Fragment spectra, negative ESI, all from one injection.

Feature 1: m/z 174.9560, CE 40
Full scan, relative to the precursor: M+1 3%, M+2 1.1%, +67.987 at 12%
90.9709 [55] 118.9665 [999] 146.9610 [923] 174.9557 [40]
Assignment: Reads as calcium adduct ion (CaC3H3O6-). Retention 616 s.

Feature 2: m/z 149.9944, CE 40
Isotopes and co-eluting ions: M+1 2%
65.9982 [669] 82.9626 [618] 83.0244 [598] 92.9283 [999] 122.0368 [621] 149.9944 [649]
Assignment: Reads as inorganic or metal-containing ion. This scan alone may not settle the call. Retention 625 s.

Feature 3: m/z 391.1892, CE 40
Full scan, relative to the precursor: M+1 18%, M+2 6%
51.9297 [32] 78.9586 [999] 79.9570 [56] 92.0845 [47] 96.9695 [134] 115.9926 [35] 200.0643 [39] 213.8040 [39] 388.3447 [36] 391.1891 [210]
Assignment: Candidate ion formulas, none certain: C18H32O7P- (49% of fragment height). The first would be C18H33O7P as [M-H]-. Assuming C18H32O7P-: peaks explained: 96.9695 H2O4P-, 78.9586 O3P-. Retention 629 s.

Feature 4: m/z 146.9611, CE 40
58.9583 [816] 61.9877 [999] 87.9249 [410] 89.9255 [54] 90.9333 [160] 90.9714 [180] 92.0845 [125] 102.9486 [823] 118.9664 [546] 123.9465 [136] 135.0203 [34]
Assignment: Reads as inorganic or metal-containing ion. The spectrum may be mixed. Retention 613 s.

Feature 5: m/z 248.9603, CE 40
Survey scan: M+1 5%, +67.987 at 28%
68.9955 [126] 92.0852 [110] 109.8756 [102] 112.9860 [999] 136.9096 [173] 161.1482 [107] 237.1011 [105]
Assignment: Reads as inorganic or metal-containing ion. This scan alone may not settle the call. Retention 612 s.

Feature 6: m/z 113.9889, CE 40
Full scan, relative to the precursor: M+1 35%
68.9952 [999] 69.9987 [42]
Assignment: [M-H]- of C2HF3O2, probably Trifluoroacetic acid, O=C(O)C(F)(F)F. What was isolated is the M+1 isotope of that ion. Retention 626 s.

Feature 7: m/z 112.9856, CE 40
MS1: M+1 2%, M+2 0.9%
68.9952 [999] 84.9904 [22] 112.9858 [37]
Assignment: [M-H]- of C2HF3O2, probably Trifluoroacetic acid, O=C(O)C(F)(F)F. Retention 608 s.
Ranked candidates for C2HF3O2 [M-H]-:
- Trifluoroacetic acid, O=C(O)C(F)(F)F: 0.81
- not listed: 0.19
Annotated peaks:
- m/z 68.9952 CF3-
- m/z 112.9858 C2F3O2- (precursor)

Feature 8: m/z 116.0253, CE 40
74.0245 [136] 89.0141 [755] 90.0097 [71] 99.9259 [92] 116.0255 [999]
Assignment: Likely formula C6H3N3 ([M-H]-, ion C6H2N3-). Retention 620 s.
Annotated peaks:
- m/z 90.0097 C4N3-
- m/z 116.0255 C6H2N3- (precursor)

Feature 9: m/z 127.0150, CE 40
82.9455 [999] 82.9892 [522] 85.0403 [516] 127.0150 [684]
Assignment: Tentative composition C4H3N2O3-. This scan alone may not settle the call. The spectrum may be mixed. Retention 619 s.

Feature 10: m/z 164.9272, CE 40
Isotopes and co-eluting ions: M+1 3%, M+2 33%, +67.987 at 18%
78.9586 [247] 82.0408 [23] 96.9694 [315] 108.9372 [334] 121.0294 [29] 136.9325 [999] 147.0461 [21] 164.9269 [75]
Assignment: Reads as inorganic or metal-containing ion. Retention 611 s.

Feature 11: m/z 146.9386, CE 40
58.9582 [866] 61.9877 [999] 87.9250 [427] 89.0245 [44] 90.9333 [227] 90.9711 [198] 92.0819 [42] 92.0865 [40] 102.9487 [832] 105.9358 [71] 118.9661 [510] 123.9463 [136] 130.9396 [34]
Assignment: Reads as inorganic or metal-containing ion. Retention 623 s.

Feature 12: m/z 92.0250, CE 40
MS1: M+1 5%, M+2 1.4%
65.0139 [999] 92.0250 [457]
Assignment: Likely formula C4H3N3 ([M-H]-, ion C4H2N3-). This scan alone may not settle the call. Retention 624 s.
Annotated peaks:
- m/z 65.0139 C3HN2-
- m/z 92.0250 C4H2N3- (precursor)

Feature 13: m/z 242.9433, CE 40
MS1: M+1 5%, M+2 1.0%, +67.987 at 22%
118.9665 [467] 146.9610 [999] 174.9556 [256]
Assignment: Reads as inorganic or metal-containing ion. Retention 621 s.

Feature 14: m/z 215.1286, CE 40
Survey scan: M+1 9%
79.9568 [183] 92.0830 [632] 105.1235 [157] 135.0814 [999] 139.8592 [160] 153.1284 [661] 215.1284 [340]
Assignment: Likely formula C11H20O4 ([M-H]-, ion C11H19O4-). Retention 615 s.
Ranked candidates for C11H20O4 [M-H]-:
- Undecanedioic acid, O=C(O)CCCCCCCCCC(=O)O: 0.17
- not listed: 0.83
Annotated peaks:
- m/z 135.0814 C9H11O-
- m/z 153.1284 C10H17O-
- m/z 215.1284 C11H19O4- (precursor)

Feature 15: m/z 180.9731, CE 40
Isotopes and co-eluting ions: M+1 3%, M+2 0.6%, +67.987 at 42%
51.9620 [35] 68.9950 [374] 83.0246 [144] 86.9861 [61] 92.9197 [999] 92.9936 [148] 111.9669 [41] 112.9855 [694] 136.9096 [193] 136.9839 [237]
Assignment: Ion formula C3HF3NaO4-; adduct and structure open. Another ion of the same compound would help confirm this. Retention 628 s.
Annotated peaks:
- m/z 68.9950 CF3-
- m/z 86.9861 CHFNaO2-
- m/z 112.9855 C2F3O2-
- m/z 136.9839 C2HF3NaO2-

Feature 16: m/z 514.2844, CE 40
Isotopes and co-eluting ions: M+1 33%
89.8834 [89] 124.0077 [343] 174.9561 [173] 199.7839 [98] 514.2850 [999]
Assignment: Tentative composition C26H44NO7S-. Retention 619 s.

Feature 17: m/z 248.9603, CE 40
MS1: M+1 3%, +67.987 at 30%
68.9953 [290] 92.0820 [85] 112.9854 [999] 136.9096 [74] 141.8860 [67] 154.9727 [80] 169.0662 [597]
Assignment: Reads as inorganic or metal-containing ion. This scan alone may not settle the call. Retention 624 s.

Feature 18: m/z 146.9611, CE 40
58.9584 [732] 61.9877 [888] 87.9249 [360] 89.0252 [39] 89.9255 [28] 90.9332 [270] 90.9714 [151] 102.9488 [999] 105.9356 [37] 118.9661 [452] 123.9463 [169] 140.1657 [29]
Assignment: Reads as inorganic or metal-containing ion. The spectrum may be mixed. Retention 628 s.

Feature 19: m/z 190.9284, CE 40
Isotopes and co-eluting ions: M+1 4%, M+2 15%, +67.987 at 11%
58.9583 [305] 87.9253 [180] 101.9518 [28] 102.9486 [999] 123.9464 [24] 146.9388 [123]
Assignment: Reads as inorganic or metal-containing ion. Retention 618 s.

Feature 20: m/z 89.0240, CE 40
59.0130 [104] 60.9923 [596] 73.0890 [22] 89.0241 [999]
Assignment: Likely formula C3H6O3 ([M-H]-, ion C3H5O3-). This scan alone may not settle the call. The spectrum may be mixed. Retention 608 s.
Ranked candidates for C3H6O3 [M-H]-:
- Lactic acid, CC(O)C(=O)O: 0.32
- Dihydroxyacetone, O=C(CO)CO: 0.13
- oxetane-2,2-diol, OC1(O)CCO1: 0.08
- 3-hydroxypropionic acid, O=C(O)CCO: 0.06
- prop-2-ene-1,1,1-triol, C=CC(O)(O)O: 0.05
- not listed: 0.36
Annotated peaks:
- m/z 59.0130 C2H3O2-
- m/z 60.9923 CHO3-
- m/z 89.0241 C3H5O3- (precursor)

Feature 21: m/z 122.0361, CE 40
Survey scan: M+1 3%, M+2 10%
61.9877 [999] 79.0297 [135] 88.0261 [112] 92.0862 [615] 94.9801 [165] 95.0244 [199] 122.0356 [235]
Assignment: Tentative composition C5H4N3O-. Possibly formed in the source. Much of the strong signal is not assigned to this ion. Retention 618 s.

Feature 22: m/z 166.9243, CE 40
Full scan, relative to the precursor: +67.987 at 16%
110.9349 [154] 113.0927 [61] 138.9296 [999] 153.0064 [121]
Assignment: Reads as inorganic or metal-containing ion. Retention 629 s.

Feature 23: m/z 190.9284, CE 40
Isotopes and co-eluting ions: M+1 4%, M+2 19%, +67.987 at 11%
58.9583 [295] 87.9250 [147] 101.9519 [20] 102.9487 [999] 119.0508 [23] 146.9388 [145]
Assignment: Reads as inorganic or metal-containing ion. Retention 630 s.

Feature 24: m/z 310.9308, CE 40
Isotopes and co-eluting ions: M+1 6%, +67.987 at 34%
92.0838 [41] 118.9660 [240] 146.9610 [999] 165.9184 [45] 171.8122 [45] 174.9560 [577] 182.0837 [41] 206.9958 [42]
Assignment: Reads as inorganic or metal-containing ion. Retention 618 s.

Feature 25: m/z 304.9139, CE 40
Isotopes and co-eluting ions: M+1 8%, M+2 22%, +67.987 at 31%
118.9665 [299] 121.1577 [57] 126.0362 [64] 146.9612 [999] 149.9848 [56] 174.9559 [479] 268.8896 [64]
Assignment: Reads as inorganic or metal-containing ion. Retention 628 s.

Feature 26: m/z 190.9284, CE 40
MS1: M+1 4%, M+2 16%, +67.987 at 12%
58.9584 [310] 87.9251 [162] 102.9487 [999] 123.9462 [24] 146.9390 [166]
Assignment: Reads as inorganic or metal-containing ion. Retention 608 s.

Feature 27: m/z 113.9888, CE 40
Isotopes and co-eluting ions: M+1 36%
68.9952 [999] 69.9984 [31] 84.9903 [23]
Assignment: [M-H]- of C2HF3O2, probably Trifluoroacetic acid, O=C(O)C(F)(F)F. What was isolated is the M+1 isotope of that ion. Retention 614 s.

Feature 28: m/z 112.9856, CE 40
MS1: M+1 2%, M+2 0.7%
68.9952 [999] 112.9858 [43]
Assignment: [M-H]- of C2HF3O2, probably Trifluoroacetic acid, O=C(O)C(F)(F)F. This scan alone may not settle the call. Retention 619 s.
Ranked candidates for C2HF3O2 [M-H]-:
- Trifluoroacetic acid, O=C(O)C(F)(F)F: 0.77
- not listed: 0.23
Annotated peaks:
- m/z 68.9952 CF3-
- m/z 112.9858 C2F3O2- (precursor)

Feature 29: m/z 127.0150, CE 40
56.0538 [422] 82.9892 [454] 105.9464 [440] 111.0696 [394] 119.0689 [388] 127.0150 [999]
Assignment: Tentative composition C4H3N2O3-. The spectrum may be mixed. Retention 630 s.

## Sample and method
Sample origin: Canis lupus familiaris
MS platform: Thermo Q Exactive Orbitrap
Preparation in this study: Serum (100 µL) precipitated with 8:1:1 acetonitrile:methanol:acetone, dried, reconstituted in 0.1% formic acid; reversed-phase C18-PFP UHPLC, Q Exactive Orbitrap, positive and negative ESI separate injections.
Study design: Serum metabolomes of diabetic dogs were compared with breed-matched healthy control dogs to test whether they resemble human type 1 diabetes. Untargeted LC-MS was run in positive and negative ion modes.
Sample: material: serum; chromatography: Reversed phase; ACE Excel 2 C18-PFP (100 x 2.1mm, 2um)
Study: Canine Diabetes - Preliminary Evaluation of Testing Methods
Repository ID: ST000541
